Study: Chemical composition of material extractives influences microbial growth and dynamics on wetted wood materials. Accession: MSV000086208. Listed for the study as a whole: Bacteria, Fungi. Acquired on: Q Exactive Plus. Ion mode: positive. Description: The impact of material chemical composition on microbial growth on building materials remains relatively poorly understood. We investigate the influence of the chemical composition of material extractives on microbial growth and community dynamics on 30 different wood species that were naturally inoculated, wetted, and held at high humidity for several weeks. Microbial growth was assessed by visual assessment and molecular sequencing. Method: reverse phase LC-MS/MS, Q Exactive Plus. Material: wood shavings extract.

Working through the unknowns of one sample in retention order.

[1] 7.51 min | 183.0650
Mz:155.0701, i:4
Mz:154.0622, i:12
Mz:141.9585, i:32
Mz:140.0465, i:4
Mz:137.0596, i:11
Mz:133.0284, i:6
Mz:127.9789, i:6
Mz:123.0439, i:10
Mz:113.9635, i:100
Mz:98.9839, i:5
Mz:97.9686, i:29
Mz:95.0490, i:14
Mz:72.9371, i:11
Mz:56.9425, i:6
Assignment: C9H11O4+; most likely C9H10O4 as [M+H]+. No structure assigned. Some main peaks are unassigned, so the spectrum may be mixed.

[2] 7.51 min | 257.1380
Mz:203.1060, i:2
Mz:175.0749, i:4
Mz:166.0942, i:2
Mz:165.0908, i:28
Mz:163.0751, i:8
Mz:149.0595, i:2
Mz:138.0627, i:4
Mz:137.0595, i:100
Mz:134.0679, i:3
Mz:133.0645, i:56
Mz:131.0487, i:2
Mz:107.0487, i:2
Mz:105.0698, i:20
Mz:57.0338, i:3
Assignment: [M+H]+ of C13H20O5; best candidate, uncertain: 2-[4-(3-Hydroxypropyl)-2-methoxyphenoxy]-1,3-propanediol, COc1cc(CCCO)ccc1OC(CO)CO. Likely class: Phenol ethers.
Assigned peaks: 105.0698 C8H9+; 133.0645 C9H9O+; 137.0595 C8H9O2+; 163.0751 C10H11O2+ loss of C3H10O3; 165.0908 C10H13O2+ loss of C3H8O3; 175.0749 C11H11O2+ loss of C2H10O3
Chance of each structure for C13H20O5 [M+H]+: 65% 2-[4-(3-Hydroxypropyl)-2-methoxyphenoxy]-1,3-propanediol, COc1cc(CCCO)ccc1OC(CO)CO; 35% none of these

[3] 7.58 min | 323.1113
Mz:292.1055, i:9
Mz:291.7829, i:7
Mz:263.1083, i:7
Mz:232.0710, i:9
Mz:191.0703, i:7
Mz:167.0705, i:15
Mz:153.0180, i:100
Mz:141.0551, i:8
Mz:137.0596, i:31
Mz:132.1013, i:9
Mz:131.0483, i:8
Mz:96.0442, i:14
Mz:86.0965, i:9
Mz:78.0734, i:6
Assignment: Low-mass fragments fit 167.0705 C9H11O3+, 137.0596 C8H9O2+, 96.0442 C5H6NO+, 86.0965 C5H12N+.

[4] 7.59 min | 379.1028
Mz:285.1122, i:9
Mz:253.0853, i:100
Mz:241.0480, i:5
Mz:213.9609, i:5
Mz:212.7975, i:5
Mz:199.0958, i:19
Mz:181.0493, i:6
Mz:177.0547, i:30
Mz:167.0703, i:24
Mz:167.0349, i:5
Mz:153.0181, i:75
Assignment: Tentative formulas, best first: C18H19O9+ 0.82. The first would be C18H18O9 as [M+H]+. Under C18H19O9+: fragments: 253.0853 C16H13O3+, 199.0958 C10H15O4+, 181.0493 C9H9O4+, 177.0547 C10H9O3+, 167.0703 C9H11O3+, 153.0181 C7H5O4+.

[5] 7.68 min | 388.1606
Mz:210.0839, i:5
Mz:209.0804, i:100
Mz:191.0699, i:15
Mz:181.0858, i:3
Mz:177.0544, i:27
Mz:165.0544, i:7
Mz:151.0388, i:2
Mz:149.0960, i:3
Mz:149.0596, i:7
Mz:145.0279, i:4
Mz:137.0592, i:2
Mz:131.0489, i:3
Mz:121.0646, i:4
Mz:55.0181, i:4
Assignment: Likely sinapaldehyde glucoside, COc1cc(C=CC=O)cc(OC)c1OC1OC(CO)C(O)C(O)C1O or a close isomer (C17H22O9, [M+NH4]+). Likely class: Organooxygen compounds.
Assigned peaks: 121.0646 C8H9O+; 149.0596 C9H9O2+; 165.0544 C9H9O3+; 177.0544 C10H9O3+; 191.0699 C11H11O3+; 209.0804 C11H13O4+
Chance of each structure for C17H22O9 [M+NH4]+: 44% sinapaldehyde glucoside, COc1cc(C=CC=O)cc(OC)c1OC1OC(CO)C(O)C(O)C1O; 56% none of these

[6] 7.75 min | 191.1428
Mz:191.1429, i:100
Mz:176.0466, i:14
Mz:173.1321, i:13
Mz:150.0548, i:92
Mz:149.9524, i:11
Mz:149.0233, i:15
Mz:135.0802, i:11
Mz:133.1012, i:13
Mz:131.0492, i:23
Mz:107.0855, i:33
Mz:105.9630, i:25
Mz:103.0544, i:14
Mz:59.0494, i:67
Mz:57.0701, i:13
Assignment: Composition C13H19O+; not identified further.

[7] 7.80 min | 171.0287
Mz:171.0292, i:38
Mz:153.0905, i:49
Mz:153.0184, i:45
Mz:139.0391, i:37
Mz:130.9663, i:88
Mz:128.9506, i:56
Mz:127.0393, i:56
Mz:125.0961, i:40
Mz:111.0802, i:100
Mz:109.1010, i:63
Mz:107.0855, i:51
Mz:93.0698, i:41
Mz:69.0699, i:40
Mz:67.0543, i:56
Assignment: C7H7O5+; most likely C7H6O5 as [M+H]+. No structure assigned. Some main peaks are unassigned, so the spectrum may be mixed.

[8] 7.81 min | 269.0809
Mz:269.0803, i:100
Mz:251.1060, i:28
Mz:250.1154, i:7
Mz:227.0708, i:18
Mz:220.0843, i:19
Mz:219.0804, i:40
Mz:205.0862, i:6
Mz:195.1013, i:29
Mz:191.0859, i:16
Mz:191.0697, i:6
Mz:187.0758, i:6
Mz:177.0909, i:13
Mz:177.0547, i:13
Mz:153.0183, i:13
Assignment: Best ion formula, uncertain: C16H13O4+.

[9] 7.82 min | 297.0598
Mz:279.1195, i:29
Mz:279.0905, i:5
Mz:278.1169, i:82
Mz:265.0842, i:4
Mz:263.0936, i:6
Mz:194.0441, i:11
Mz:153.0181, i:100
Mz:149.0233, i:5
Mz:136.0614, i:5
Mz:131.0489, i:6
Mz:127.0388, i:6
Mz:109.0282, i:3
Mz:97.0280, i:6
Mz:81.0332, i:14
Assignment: Low-mass fragments fit 136.0614 C5H6N5+, 127.0388 C6H7O3+, 97.0280 C5H5O2+, 81.0332 C5H5O+.

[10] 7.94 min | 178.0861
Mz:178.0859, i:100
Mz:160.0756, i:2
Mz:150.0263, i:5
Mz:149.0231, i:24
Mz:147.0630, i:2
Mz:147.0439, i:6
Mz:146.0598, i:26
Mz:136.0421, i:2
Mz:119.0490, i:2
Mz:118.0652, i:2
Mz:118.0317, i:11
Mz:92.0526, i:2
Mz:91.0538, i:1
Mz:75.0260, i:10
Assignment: Composition C10H12NO2+; not identified further.

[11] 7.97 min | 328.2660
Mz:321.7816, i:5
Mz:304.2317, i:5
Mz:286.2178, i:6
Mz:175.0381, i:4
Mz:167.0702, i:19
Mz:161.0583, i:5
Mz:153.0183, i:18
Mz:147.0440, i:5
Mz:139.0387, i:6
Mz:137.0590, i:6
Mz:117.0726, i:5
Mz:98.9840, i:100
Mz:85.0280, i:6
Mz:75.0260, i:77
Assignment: Low-mass fragments fit 85.0280 C4H5O2+.

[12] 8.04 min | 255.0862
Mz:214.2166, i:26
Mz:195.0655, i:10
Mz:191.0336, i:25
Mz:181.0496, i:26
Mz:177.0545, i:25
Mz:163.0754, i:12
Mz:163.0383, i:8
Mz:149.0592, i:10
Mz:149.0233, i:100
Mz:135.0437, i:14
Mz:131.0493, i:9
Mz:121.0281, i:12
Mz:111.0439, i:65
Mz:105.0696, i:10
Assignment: C12H15O6+; most likely C12H14O6 as [M+H]+. No structure assigned.
Assigned peaks: 105.0696 C8H9+; 111.0439 C6H7O2+; 121.0281 C7H5O2+; 131.0493 C9H7O+; 135.0437 C8H7O2+; 149.0233 C8H5O3+; 149.0592 C9H9O2+; 163.0383 C9H7O3+ loss of C3H8O3; 163.0754 C10H11O2+ loss of C2H4O4; 177.0545 C10H9O3+ loss of C2H6O3; 181.0496 C9H9O4+ loss of C3H6O2; 191.0336 C10H7O4+ loss of C2H8O2; 195.0655 C10H11O4+ loss of C2H4O2

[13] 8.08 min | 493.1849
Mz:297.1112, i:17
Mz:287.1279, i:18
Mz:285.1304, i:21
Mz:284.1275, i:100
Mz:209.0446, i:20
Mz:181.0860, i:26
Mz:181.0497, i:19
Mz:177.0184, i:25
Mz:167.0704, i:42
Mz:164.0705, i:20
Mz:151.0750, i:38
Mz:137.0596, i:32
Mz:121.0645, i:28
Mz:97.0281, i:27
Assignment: Best ion formula, uncertain: C28H29O8+. Another ion of the same compound would help confirm this.
Assigned peaks: 97.0281 C5H5O2+; 121.0645 C8H9O+; 137.0596 C8H9O2+; 151.0750 C9H11O2+; 167.0704 C9H11O3+; 177.0184 C9H5O4+; 181.0497 C9H9O4+; 181.0860 C10H13O3+; 209.0446 C10H9O5+; 287.1279 C17H19O4+; 297.1112 C18H17O4+

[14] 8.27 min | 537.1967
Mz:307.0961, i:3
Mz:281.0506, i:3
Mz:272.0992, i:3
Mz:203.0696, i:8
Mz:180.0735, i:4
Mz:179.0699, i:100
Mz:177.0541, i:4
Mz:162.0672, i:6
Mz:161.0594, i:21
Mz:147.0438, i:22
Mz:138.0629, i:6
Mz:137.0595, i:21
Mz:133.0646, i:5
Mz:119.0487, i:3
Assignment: C26H33O12+; most likely C26H32O12 as [M+H]+. No structure assigned.
Assigned peaks: 133.0646 C9H9O+; 137.0595 C8H9O2+; 147.0438 C9H7O2+; 161.0594 C10H9O2+; 177.0541 C10H9O3+; 179.0699 C10H11O3+; 203.0696 C12H11O3+

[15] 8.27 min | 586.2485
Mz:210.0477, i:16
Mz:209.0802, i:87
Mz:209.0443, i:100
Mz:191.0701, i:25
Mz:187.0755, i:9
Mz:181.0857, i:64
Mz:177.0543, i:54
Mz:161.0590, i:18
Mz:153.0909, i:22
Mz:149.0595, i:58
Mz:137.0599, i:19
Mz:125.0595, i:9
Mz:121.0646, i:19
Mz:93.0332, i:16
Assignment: Tentatively Citrusin B, COc1cc(C(O)C(CO)Oc2c(OC)cc(C=CCO)cc2OC)ccc1OC1OC(CO)C(O)C(O)C1O or a related isomer (C27H36O13, [M+NH4]+).
Assigned peaks: 93.0332 C6H5O+; 121.0646 C8H9O+; 125.0595 C7H9O2+; 137.0599 C8H9O2+; 149.0595 C9H9O2+; 153.0909 C9H13O2+; 161.0590 C10H9O2+; 177.0543 C10H9O3+; 181.0857 C10H13O3+; 187.0755 C12H11O2+; 191.0701 C11H11O3+; 209.0443 C10H9O5+; 209.0802 C11H13O4+
Chance of each structure for C27H36O13 [M+NH4]+: 29% Citrusin B, COc1cc(C(O)C(CO)Oc2c(OC)cc(C=CCO)cc2OC)ccc1OC1OC(CO)C(O)C(O)C1O; 11% Guaiacylglycerol beta-sinapyl ether 7-O-glucoside, COc1cc(C(OC2OC(CO)C(O)C(O)C2O)C(CO)Oc2c(OC)cc(C=CCO)cc2OC)ccc1O; 3% COc1cc(C(O)C(CO)Oc2c(OC)cc(C=CCOC3OC(CO)C(O)C(O)C3O)cc2OC)ccc1O; 57% none of these

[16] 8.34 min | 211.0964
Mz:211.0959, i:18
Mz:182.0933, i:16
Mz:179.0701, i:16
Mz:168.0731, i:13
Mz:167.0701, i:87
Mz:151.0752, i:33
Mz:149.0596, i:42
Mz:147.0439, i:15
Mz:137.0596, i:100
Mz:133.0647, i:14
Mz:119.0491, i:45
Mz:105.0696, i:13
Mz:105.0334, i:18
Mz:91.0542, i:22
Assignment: Composition C11H15O4+; not identified further. This scan alone may not settle the call.
Assigned peaks: 91.0542 C7H7+; 105.0334 C7H5O+; 105.0696 C8H9+; 119.0491 C8H7O+ loss of C3H8O3; 133.0647 C9H9O+ loss of C2H6O3; 137.0596 C8H9O2+ loss of C3H6O2; 147.0439 C9H7O2+ loss of C2H8O2; 149.0596 C9H9O2+ loss of C2H6O2; 151.0752 C9H11O2+ loss of C2H4O2; 167.0701 C9H11O3+ loss of C2H4O; 179.0701 C10H11O3+ loss of CH4O; 182.0933 C10H14O3+•; 211.0959 C11H15O4+ (precursor)

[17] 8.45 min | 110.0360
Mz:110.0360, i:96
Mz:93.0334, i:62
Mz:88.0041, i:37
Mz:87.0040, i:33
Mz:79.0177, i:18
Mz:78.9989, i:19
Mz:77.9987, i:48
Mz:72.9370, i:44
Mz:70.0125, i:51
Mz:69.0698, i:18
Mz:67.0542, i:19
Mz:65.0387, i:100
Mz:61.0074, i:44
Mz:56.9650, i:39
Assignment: Low-mass fragments fit 93.0334 C6H5O+, 79.0177 C5H3O+, 65.0387 C5H5+.

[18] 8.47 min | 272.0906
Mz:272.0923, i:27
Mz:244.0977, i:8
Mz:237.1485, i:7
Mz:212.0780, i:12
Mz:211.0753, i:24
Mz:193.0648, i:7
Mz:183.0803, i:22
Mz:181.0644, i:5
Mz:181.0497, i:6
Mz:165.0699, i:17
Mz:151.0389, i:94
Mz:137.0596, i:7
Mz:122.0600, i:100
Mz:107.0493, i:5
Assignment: Tentative formulas, best first: C15H14NO4+ 0.34. Low-mass fragments fit 122.0600 C7H8NO+, 107.0493 C7H7O+.

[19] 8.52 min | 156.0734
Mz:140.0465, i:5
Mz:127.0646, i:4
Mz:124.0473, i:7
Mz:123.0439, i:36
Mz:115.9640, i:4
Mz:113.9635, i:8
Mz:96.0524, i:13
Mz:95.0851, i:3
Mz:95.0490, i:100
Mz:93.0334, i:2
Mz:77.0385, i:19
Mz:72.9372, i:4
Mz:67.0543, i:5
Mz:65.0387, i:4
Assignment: C8H11O3+; most likely C8H10O3 as [M+H]+. No structure assigned. Likely class: Phenols. What was isolated is the M+1 isotope of that ion.

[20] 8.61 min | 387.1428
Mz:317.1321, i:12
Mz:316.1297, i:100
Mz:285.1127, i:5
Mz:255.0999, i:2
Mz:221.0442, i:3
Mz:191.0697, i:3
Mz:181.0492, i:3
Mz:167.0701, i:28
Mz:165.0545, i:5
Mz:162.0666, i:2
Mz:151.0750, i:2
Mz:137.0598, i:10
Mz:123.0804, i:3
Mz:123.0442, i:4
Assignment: Best ion formula, uncertain: C21H23O7+.
Assigned peaks: 123.0442 C7H7O2+; 137.0598 C8H9O2+; 165.0545 C9H9O3+; 167.0701 C9H11O3+; 285.1127 C17H17O4+; 316.1297 C18H20O5+•

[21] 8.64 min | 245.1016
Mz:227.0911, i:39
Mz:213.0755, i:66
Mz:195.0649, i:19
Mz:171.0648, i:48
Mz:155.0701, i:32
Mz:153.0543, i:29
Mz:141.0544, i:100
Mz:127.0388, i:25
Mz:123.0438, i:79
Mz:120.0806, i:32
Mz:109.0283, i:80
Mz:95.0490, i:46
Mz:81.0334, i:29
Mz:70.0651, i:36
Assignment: Mass differences fit H2O to 227.0911, CH4O to 213.0755. Low-mass fragments fit 155.0701 C8H11O3+, 153.0543 C8H9O3+, 141.0544 C7H9O3+, 127.0388 C6H7O3+, 123.0438 C7H7O2+, 120.0806 C8H10N+, 109.0283 C6H5O2+, 95.0490 C6H7O+, 81.0334 C5H5O+, 70.0651 C4H8N+. Possible markers: 120.0806 (phenylalanine immonium), 70.0651 (proline immonium).

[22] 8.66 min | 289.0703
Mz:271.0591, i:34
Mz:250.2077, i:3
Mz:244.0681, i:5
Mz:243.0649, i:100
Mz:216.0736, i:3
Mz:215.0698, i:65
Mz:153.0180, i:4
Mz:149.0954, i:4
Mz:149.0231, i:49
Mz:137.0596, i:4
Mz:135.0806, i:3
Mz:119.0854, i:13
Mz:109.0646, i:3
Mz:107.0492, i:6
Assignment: [M+H]+ of C15H12O6; best candidate, uncertain: Dihydrokaempferol, O=C1c2c(O)cc(O)cc2OC(c2ccc(O)cc2)C1O. Likely class: Flavonoids.
Assigned peaks: 107.0492 C7H7O+; 149.0231 C8H5O3+; 215.0698 C13H11O3+ loss of C2H2O3; 243.0649 C14H11O4+ loss of CH2O2; 271.0591 C15H11O5+ loss of H2O
Chance of each structure for C15H12O6 [M+H]+: 58% Dihydrokaempferol, O=C1c2c(O)cc(O)cc2OC(c2ccc(O)cc2)C1O; 42% none of these

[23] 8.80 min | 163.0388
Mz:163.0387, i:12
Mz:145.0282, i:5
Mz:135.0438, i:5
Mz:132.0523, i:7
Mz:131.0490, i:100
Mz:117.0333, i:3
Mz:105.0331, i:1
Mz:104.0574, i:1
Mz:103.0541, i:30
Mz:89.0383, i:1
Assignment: Composition C9H7O3+; not identified further.

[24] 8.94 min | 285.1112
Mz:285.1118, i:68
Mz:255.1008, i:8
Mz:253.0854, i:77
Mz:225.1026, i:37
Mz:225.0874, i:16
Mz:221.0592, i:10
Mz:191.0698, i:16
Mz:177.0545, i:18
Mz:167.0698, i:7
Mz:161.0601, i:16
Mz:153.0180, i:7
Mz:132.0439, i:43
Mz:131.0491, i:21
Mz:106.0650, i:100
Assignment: Best ion formula, uncertain: C17H17O4+. This scan alone may not settle the call.

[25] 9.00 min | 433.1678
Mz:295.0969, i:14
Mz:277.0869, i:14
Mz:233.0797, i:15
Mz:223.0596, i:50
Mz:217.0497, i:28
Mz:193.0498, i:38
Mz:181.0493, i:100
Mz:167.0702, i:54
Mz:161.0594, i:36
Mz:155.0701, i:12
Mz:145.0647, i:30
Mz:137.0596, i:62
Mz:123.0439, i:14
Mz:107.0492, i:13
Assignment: Low-mass fragments fit 155.0701 C8H11O3+, 123.0439 C7H7O2+, 107.0492 C7H7O+.

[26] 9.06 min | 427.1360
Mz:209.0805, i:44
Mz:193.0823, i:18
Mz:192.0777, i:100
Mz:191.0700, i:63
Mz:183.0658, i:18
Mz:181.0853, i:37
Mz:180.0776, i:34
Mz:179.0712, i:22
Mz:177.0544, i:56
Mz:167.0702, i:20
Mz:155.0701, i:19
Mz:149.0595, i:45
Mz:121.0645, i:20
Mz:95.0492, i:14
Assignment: Low-mass fragments fit 167.0702 C9H11O3+, 155.0701 C8H11O3+, 121.0645 C8H9O+, 95.0492 C6H7O+.

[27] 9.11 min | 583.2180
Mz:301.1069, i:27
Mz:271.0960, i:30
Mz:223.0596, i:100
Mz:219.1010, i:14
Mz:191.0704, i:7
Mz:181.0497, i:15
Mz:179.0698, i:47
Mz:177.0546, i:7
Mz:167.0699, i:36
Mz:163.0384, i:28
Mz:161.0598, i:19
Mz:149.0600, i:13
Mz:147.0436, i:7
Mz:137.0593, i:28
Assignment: Tentative formulas, best first: C31H35O11+ 0.49.

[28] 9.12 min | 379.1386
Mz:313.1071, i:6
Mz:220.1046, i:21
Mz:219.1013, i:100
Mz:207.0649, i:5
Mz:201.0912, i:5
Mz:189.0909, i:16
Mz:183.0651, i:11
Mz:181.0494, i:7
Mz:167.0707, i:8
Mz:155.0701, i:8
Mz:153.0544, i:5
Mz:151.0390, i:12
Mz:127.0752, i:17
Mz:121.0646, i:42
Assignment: Best ion formula, uncertain: C19H23O8+.
Assigned peaks: 121.0646 C8H9O+; 127.0752 C7H11O2+; 151.0390 C8H7O3+; 153.0544 C8H9O3+; 155.0701 C8H11O3+; 167.0707 C9H11O3+; 181.0494 C9H9O4+; 183.0651 C9H11O4+; 189.0909 C12H13O2+; 201.0912 C13H13O2+; 207.0649 C11H11O4+; 219.1013 C13H15O3+; 313.1071 C18H17O5+ loss of CH6O3

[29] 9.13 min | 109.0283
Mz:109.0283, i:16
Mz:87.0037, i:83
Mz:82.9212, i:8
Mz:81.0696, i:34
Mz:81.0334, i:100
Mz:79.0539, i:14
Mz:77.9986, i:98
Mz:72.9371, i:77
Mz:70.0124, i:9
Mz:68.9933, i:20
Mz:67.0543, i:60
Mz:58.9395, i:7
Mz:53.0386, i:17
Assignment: Composition C6H5O2+; not identified further. Some main peaks are unassigned, so the spectrum may be mixed.
